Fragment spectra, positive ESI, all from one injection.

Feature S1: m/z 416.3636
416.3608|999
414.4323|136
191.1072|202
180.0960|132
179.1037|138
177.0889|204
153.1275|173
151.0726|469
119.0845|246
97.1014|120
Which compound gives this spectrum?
By mass alone: 153.1275 C10H17O+, 119.0845 C9H11+, 97.1014 C7H13+. No confident formula. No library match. Elutes at 9.5 min.

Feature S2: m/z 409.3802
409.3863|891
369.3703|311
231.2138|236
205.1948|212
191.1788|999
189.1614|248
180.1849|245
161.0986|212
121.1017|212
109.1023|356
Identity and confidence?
No confident formula. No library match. Elutes at 9.8 min.

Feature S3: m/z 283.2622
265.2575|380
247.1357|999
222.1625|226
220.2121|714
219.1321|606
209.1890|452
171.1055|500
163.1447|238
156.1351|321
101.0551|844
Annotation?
Ion C18H35O2+, likely [M+H]+ of C18H34O2; structure open. Elutes at 9.8 min.

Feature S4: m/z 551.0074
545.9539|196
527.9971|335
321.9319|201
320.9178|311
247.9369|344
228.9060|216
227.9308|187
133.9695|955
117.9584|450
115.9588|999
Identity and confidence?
Reads as inorganic or metal-containing ion. (p = 0.65). Elutes at 10.0 min.

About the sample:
Source: Homo sapiens
Mass spectrometer: maXis
Study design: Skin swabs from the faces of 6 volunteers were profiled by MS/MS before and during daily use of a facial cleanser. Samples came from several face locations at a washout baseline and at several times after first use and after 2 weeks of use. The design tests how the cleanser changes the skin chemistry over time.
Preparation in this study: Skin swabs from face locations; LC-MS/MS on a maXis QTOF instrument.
Time: day 1, 8 hours after first use
Material: facial skin swab
Treatment: Colgate facial cleanser
Dataset: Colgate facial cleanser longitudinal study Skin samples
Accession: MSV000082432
